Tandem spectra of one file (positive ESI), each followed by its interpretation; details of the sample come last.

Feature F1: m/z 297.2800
91.0544 21 C7H7+
93.0702 75 C7H9+
95.0851 49 C7H11+
97.0645 40 C6H9O+
97.1010 28 C7H13+
107.0857 100 C8H11+
109.1008 39 C8H13+
111.0806 26 C7H11O+
111.1161 20 C8H15+
121.1009 85 C9H13+
125.0963 22 C8H13O+
135.1160 91 C10H15+
149.1315 60
163.1465 25
177.1647 22
191.1784 18
247.2414 27 C18H31+ (loss of CH6O2)
265.2517 28 C18H33O+ (loss of CH4O)
Interpretation: C19H37O2+; most likely C19H36O2 as [M+H]+. No structure assigned. Estimated probability 0.82. Retention 11.0 min.

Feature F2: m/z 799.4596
184.0700 5
331.1886 15 C18H28NaO4+
377.2691 18 C23H37O4+
392.2881 5
399.2492 13 C23H36NaO4+
400.2495 7
403.2806 8 C23H40NaO4+
405.2916 6
419.2718 8
420.2810 6
445.2867 10
491.2607 31 C25H40NaO8+
492.2671 8
549.2725 7 C29H41O10+
701.3822 9
781.4532 15 C43H66NaO11+ (loss of H2O)
782.4486 7
799.4607 100 precursor
Interpretation: Best ion formula, uncertain: C43H68NaO12+. This scan alone may not settle the call. Estimated probability 0.73. Retention 11.2 min.

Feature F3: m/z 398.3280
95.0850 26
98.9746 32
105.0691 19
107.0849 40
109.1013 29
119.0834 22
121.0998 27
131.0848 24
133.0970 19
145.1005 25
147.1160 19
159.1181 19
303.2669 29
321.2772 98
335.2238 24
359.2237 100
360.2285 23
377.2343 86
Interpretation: Fragments with one fitting formula: 145.1005 C11H13+, 133.0970 C5H13N2O2+, 131.0848 C10H11+, 109.1013 C8H13+, 107.0849 C8H11+, 105.0691 C8H9+, 95.0850 C7H11+. No confident formula. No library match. Retention 11.1 min.

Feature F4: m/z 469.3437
133.1016 8 C10H13+
135.1185 8
146.0590 30
159.0578 8
159.0916 26 C10H11N2+
161.1330 10 C12H17+
175.1496 14
177.1653 8
187.1497 12
188.0700 100 C11H10NO2+
189.0715 18
189.1631 11 C14H21+
193.1577 8
201.1611 19 C10H21N2O2+
205.0962 8
213.0900 16
216.1830 11
409.3378 8
Interpretation: C29H45N2O3+; most likely C29H44N2O3 as [M+H]+. No structure assigned. Likely class: Carboxylic acids and derivatives. Estimated probability 0.81. Retention 11.2 min.

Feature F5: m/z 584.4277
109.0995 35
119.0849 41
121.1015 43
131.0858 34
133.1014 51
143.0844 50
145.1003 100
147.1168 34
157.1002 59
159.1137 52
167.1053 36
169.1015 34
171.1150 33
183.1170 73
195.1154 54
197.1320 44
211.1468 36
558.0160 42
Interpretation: Fragments with one fitting formula: 169.1015 C13H13+, 147.1168 C11H15+, 133.1014 C10H13+, 131.0858 C10H11+, 121.1015 C9H13+, 119.0849 C9H11+. No confident formula. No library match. Retention 11.1 min.

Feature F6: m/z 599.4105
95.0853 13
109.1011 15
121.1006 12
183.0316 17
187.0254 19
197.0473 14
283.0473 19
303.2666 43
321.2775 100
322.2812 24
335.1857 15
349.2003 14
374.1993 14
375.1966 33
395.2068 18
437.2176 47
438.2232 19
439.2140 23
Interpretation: Fragments with one fitting formula: 121.1006 C9H13+, 109.1011 C8H13+, 95.0853 C7H11+. No confident formula. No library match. Retention 11.0 min.

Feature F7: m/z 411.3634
107.0863 41 C8H11+
109.1006 79 C8H13+
121.1010 57 C9H13+
133.1009 77 C10H13+
135.1162 60 C10H15+
147.1157 55
149.1323 59 C11H17+
161.1333 86 C12H17+
163.1475 47 C12H19+
175.1481 71 C13H19+
177.1647 53 C13H21+
187.1483 40 C14H19+
189.1640 81 C14H21+
191.1777 81
201.1643 57 C15H21+
203.1786 100 C15H23+
215.1779 57
217.1949 45 C16H25+
Interpretation: C29H47O+; most likely C29H46O as [M+H]+. No structure assigned. Estimated probability 0.80. Retention 11.0 min.
Structure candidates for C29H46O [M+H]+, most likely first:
CC1(C)CCC2CCC3(C)C(=CCC4C5(C)CCC(=O)C(C)(C)C5CCC43C)C2C1 (0.12)
not listed (0.88)

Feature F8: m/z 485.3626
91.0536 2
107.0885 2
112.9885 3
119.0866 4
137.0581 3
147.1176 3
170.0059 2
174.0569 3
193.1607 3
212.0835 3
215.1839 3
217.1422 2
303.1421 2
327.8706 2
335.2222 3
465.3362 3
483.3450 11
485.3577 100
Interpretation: The ion is C29H50NaO4+. Another ion of the same compound would help confirm this. Retention 11.3 min.

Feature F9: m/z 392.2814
108.0445 16 C6H6NO+
110.0603 8 C6H8NO+
136.0389 100 C7H6NO2+
137.0429 7
138.0540 4
154.0493 12 C7H8NO3+
164.0342 4
348.2886 5 C22H38NO2+ (loss of CO2)
374.2661 16
375.2692 5
392.2777 42 precursor
Interpretation: Likely 5-(hexadecanoylamino)-2-hydroxybenzoic acid, CCCCCCCCCCCCCCCC(=O)Nc1ccc(O)c(C(=O)O)c1 or a close isomer (C23H37NO4, [M+H]+). Estimated probability 0.75. Retention 11.2 min.
Structure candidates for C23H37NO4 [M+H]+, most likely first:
5-(hexadecanoylamino)-2-hydroxybenzoic acid, CCCCCCCCCCCCCCCC(=O)Nc1ccc(O)c(C(=O)O)c1 (0.75)
not listed (0.25)

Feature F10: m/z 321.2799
81.0702 19 C6H9+
91.0546 72 C7H7+
93.0698 55 C7H9+
95.0511 39
95.0868 100
105.0706 60 C8H9+
107.0868 54
109.1013 83 C8H13+
113.0600 46 C6H9O2+
117.0702 34 C9H9+
119.0847 58 C9H11+
121.1004 59 C9H13+
131.0847 61
133.1021 22 C10H13+
135.1163 28 C10H15+
145.1019 34 C11H13+
147.1162 38 C11H15+
159.1195 24
Interpretation: C21H37O2+; most likely C21H36O2 as [M+H]+. No structure assigned. Estimated probability 0.89. Retention 11.0 min.
Structure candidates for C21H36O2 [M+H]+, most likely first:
pregnanediol, CC(O)C1CCC2C3CCC4CC(O)CCC4(C)C3CCC12C (0.10)
bolasterone m, CC1CC2CC(O)CCC2(C)C2CCC3(C)C(CCC3(C)O)C12 (0.06)
CC12CCCC(CO)C1CCC1C2CCC2(C)C1CCC2(C)O (0.04)
not listed (0.80)

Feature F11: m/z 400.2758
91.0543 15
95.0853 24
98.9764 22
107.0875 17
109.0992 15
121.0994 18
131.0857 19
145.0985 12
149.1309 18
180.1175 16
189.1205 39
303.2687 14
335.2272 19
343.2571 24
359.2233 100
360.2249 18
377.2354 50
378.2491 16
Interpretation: Fragments with one fitting formula: 131.0857 C10H11+, 95.0853 C7H11+, 91.0543 C7H7+. No confident formula. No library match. Retention 10.9 min.

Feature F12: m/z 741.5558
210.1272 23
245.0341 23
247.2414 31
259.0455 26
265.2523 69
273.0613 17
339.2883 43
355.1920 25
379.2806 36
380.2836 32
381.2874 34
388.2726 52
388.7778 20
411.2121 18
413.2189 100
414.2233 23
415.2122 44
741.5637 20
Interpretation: No confident formula. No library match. Retention 10.9 min.

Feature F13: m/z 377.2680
95.0482 6
96.0507 2
98.9737 2
113.0594 24 C6H9O2+
114.0624 2
125.0202 6 C4H6NaO3+
127.0748 1 C7H11O2+
133.0980 1
137.0952 1
173.0079 2
277.2540 4 C19H33O+
295.2642 10 C19H35O2+ (loss of C2H3NaO2)
296.2622 2
317.2468 2
351.2243 5
352.2227 2
369.2263 3
377.2649 100 precursor
Interpretation: Best ion formula, uncertain: C21H38NaO4+. Estimated probability 0.66. Retention 11.2 min.

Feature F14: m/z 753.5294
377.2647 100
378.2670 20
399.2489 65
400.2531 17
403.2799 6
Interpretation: Tentative formulas, best first: C41H73N2O10+ (score 0.11, explains 95%). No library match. Retention 11.2 min.

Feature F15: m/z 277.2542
91.0554 11
95.0490 100 C6H7O+
95.0843 6
96.0511 5
105.0688 7
107.0863 3
109.0603 7
121.0973 6
123.0807 4
131.0841 5
Interpretation: C19H33O+; most likely C19H32O as [M+H]+. No structure assigned. This scan alone may not settle the call. Estimated probability 0.90. Retention 11.0 min.
Structure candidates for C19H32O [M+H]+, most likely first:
3-tridecylphenol, CCCCCCCCCCCCCc1cccc(O)c1 (0.34)
2-[(E)-pentadec-1-enyl]furan, CCCCCCCCCCCCCC=Cc1ccco1 (0.09)
not listed (0.57)

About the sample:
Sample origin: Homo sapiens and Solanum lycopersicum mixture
Instrument: maXis
Serum percent: 0
Extract: 70/30 methanol/water, SPE Oasis HLB
Material: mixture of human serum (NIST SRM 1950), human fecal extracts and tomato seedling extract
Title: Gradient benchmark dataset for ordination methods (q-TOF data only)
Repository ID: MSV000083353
